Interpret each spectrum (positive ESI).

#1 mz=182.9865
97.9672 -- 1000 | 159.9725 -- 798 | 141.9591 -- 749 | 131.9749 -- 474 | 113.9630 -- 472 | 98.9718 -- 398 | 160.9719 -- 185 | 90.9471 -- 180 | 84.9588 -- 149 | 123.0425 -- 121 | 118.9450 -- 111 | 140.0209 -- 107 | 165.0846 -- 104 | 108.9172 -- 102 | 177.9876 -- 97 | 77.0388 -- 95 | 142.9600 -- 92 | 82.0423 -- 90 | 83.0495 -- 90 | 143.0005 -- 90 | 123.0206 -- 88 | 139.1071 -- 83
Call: Reads as inorganic or metal-containing ion. It comes off at 95 s.

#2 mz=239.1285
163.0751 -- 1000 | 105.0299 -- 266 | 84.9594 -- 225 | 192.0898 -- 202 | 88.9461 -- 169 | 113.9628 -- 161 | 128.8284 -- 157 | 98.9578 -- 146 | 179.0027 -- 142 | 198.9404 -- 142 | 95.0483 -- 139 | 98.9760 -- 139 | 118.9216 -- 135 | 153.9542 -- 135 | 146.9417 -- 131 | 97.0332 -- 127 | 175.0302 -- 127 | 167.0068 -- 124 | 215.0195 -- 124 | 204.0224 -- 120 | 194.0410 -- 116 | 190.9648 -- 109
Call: Tentative composition C13H19O4+. A better scan would help confirm this. Much of the strong signal is not assigned to this ion. It comes off at 95 s.

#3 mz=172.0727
172.0731 -- 1000 precursor | 128.0460 -- 557 C4H6N3O2+ (loss of C2H4O) | 84.9602 -- 157 | 82.0510 -- 37 | 129.0443 -- 30 | 97.0642 -- 28 | 150.0178 -- 24 | 95.0479 -- 21 | 88.9512 -- 20 | 125.9907 -- 19 | 95.0896 -- 19 | 145.0168 -- 19 | 140.9633 -- 18 | 153.0892 -- 17 | 168.8137 -- 16 | 130.0505 -- 15 | 112.0464 -- 14 | 158.0752 -- 14 | 113.9435 -- 13 | 142.9756 -- 13 | 80.9444 -- 13 | 116.9310 -- 13
Call: [M+H]+ of C6H9N3O3; a weak lead is Metronidazole, Cc1ncc([N+](=O)[O-])n1CCO or something close to it. A better scan would help confirm this. It comes off at 92 s.
Chance of each structure for C6H9N3O3 [M+H]+: Metronidazole, Cc1ncc([N+](=O)[O-])n1CCO (0.36); not listed (0.64)

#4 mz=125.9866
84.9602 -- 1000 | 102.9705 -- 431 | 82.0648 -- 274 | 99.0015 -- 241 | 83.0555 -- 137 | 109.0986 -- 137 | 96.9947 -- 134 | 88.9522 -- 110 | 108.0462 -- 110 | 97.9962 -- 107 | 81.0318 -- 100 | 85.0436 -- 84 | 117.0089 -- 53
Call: Reads as inorganic or metal-containing ion. A better scan would help confirm this. It comes off at 94 s.

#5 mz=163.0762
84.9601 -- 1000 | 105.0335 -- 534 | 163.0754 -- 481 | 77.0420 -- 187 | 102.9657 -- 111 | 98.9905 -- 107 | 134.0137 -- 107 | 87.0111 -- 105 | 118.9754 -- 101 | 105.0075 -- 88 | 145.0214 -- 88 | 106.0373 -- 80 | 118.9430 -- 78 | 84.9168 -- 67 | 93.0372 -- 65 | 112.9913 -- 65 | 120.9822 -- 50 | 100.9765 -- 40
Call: Composition C10H11O2+; not identified further. Much of the strong signal is not assigned to this ion. It comes off at 96 s.

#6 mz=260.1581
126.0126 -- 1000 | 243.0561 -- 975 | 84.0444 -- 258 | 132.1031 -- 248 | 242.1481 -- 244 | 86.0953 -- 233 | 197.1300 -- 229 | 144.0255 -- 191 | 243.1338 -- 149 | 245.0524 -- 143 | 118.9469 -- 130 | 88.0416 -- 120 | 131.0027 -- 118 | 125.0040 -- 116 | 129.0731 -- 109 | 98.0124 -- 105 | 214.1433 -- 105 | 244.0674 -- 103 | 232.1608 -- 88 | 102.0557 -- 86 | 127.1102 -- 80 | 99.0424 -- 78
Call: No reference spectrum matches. No formula scored well. Mass differences fit H2O to 242.1481. Low-mass fragments fit 132.1031 C6H14NO2+. It comes off at 93 s.

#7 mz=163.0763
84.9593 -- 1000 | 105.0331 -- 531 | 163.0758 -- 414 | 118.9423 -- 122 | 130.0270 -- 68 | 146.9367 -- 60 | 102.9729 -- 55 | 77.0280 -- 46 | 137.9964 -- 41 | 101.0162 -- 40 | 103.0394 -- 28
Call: Composition C10H11O2+; not identified further. Much of the strong signal is not assigned to this ion. It comes off at 97 s.

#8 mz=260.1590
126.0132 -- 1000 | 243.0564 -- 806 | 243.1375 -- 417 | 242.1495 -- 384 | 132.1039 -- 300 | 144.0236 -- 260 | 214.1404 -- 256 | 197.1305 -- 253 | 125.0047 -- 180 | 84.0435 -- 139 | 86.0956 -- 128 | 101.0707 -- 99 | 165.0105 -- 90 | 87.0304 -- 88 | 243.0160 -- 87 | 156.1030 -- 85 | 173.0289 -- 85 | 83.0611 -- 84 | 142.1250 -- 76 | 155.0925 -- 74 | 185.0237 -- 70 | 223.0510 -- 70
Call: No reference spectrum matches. No formula scored well. Mass differences fit H2O to 242.1495. Low-mass fragments fit 101.0707 C4H9N2O+. It comes off at 92 s.

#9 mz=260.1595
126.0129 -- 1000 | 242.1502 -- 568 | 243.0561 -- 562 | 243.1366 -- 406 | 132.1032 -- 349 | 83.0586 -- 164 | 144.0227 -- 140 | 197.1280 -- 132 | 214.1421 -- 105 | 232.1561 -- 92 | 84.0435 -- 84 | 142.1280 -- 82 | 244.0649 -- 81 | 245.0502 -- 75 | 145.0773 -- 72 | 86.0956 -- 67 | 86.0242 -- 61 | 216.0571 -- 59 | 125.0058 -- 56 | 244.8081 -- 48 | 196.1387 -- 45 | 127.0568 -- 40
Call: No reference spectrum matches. No formula scored well. Mass differences fit H2O to 242.1502. Low-mass fragments fit 132.1032 C6H14NO2+, 86.0242 C3H4NO2+. It comes off at 91 s.

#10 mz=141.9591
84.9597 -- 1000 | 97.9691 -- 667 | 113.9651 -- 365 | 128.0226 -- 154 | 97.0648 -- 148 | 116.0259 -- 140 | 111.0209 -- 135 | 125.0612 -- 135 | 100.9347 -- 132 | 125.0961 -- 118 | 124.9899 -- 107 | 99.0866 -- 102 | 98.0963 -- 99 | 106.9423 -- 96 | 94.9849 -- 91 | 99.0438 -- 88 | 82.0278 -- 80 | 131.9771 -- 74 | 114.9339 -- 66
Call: Reads as inorganic or metal-containing ion. A better scan would help confirm this. It comes off at 94 s.

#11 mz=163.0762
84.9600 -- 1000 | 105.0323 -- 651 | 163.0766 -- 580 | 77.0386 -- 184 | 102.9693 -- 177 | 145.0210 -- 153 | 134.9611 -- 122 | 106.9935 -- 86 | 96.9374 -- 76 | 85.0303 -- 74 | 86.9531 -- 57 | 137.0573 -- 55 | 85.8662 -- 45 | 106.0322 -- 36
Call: Tentative composition C10H11O2+. A better scan would help confirm this. It comes off at 98 s.

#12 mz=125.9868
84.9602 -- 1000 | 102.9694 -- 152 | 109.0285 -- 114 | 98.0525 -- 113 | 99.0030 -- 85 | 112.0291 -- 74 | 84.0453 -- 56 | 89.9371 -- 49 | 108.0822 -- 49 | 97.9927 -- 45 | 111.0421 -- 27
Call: Reads as inorganic or metal-containing ion. A better scan would help confirm this. It comes off at 93 s.

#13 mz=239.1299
105.0343 -- 1000 C7H5O+ | 163.0763 -- 713 C10H11O2+ (loss of C3H8O2) | 118.0919 -- 156 | 153.0079 -- 152 | 138.0805 -- 143 | 146.0583 -- 131 | 102.9723 -- 125 | 135.1131 -- 125 | 137.0596 -- 125 C8H9O2+ | 197.0177 -- 122 | 106.0476 -- 110 | 144.0521 -- 107 | 149.0690 -- 107 | 168.9289 -- 107 | 145.9637 -- 104 | 100.9920 -- 101 | 118.9435 -- 98 | 80.9653 -- 94 | 197.0453 -- 91 | 116.9320 -- 85 | 172.9516 -- 85 | 205.0037 -- 85
Call: Likely formula C13H18O4 ([M+H]+, ion C13H19O4+). A better scan would help confirm this. It comes off at 92 s.
Chance of each structure for C13H18O4 [M+H]+: 1-(2-hydroxypropoxy)propan-2-yl benzoate, CC(O)COCC(C)OC(=O)c1ccccc1 (0.10); 3-(3-hydroxypropoxy)propyl benzoate, O=C(OCCCOCCCO)c1ccccc1 (0.08); 2-(2-hydroxypropoxy)propyl benzoate, CC(O)COC(C)COC(=O)c1ccccc1 (0.06); 1-(1-hydroxypropan-2-yloxy)propan-2-yl benzoate, CC(CO)OCC(C)OC(=O)c1ccccc1 (0.04); 2-(1-hydroxypropan-2-yloxy)propyl benzoate, CC(CO)OC(C)COC(=O)c1ccccc1 (0.03); not listed (0.69)

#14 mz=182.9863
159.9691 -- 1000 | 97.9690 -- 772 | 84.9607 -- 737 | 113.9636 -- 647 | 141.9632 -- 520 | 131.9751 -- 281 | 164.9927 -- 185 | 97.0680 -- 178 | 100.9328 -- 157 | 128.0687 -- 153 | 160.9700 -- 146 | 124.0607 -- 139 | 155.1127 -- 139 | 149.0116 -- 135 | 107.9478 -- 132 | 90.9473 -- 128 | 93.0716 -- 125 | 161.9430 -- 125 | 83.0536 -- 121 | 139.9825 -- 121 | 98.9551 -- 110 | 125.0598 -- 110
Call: Reads as inorganic or metal-containing ion. It comes off at 96 s.

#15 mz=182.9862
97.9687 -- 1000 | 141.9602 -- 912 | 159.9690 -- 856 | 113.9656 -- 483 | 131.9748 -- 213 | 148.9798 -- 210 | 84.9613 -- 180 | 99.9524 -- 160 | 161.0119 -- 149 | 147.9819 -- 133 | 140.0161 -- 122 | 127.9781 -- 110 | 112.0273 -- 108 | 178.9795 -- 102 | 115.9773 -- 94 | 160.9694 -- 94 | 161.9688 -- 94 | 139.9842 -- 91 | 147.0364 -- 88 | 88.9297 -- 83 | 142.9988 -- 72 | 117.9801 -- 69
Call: Reads as inorganic or metal-containing ion. It comes off at 95 s.

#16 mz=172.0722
128.0457 -- 1000 C4H6N3O2+ (loss of C2H4O) | 172.0724 -- 838 precursor | 129.0473 -- 170 | 125.9856 -- 144 | 82.0517 -- 129 | 134.9403 -- 129 | 84.9600 -- 125 | 128.1054 -- 102 | 155.1104 -- 78 | 83.0215 -- 63 | 111.0816 -- 59 | 136.9357 -- 59 | 147.9946 -- 57 | 167.0712 -- 56 | 113.9373 -- 52 | 139.0051 -- 48 | 95.0499 -- 43 | 109.0655 -- 43 | 115.0983 -- 35 | 128.9947 -- 35 | 109.0988 -- 32 | 90.8930 -- 30
Call: [M+H]+ of C6H9N3O3; best candidate, uncertain: Metronidazole, Cc1ncc([N+](=O)[O-])n1CCO. A better scan would help confirm this. It comes off at 91 s.
Chance of each structure for C6H9N3O3 [M+H]+: Metronidazole, Cc1ncc([N+](=O)[O-])n1CCO (0.54); not listed (0.46)

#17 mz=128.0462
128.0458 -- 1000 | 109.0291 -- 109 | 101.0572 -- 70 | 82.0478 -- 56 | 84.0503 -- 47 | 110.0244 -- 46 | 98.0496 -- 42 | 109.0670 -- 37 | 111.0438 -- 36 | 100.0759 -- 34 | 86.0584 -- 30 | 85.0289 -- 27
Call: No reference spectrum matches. No formula scored well. Low-mass fragments fit 85.0289 C4H5O2+. It comes off at 98 s.

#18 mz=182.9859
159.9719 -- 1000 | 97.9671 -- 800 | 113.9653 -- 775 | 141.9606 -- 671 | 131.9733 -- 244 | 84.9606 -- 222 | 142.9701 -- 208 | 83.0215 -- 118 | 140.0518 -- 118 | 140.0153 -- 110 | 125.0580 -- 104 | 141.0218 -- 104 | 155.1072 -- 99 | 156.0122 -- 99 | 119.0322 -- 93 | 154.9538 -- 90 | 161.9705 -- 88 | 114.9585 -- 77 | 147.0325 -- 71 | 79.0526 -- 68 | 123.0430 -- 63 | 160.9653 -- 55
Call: Reads as inorganic or metal-containing ion. It comes off at 91 s.

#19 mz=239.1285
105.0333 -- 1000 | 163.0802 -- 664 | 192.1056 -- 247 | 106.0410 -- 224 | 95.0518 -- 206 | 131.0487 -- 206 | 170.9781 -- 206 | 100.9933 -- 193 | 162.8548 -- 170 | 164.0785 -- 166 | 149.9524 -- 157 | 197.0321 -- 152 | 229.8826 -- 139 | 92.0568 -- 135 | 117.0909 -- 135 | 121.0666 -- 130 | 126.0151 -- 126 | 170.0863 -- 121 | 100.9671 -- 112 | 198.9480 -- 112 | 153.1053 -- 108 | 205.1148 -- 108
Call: Tentative composition C13H19O4+. Much of the strong signal is not assigned to this ion. It comes off at 94 s.

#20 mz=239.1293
105.0344 -- 1000 C7H5O+ | 163.0752 -- 571 C10H11O2+ (loss of C3H8O2) | 193.0044 -- 204 | 127.0422 -- 156 | 129.0597 -- 156 | 175.0277 -- 153 | 223.1520 -- 146 | 95.0688 -- 143 | 173.9298 -- 133 | 185.0301 -- 133 | 213.0317 -- 129 | 135.9472 -- 126 | 99.0454 -- 122 C5H7O2+ | 153.9572 -- 119 | 179.0002 -- 109 | 146.0737 -- 105 C10H10O+• | 208.8844 -- 99 | 219.0257 -- 99 | 223.9950 -- 99 | 125.0057 -- 95 | 185.0469 -- 95 | 190.9010 -- 92
Call: Tentative composition C13H19O4+. Likely class: Benzene and substituted derivatives. It comes off at 96 s.

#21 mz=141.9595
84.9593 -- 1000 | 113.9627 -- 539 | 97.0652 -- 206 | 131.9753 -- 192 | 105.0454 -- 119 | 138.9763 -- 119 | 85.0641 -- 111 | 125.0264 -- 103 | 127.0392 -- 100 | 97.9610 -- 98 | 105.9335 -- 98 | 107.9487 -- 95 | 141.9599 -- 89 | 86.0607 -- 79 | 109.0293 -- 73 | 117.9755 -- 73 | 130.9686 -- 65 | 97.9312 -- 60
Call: Reads as inorganic or metal-containing ion. It comes off at 93 s.

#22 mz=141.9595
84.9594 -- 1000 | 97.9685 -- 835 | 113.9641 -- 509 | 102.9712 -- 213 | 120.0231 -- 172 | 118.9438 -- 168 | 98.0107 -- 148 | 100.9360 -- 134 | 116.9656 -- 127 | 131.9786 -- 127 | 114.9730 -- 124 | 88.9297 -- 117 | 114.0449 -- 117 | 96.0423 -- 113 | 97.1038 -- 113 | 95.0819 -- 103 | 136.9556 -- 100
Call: Reads as inorganic or metal-containing ion. It comes off at 93 s.

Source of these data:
Organism: Homo sapiens
Acquired on: maXis
Extract: 90% EtOH
Material: stool
Clinical group: vaginal birth
Treatment: antibiotic use within <1 week
Title: CMI - UVA Fecal Metabolomics Longitudinal Dataset
Keywords: CMI, GNPS, Fecal, Metabolomics
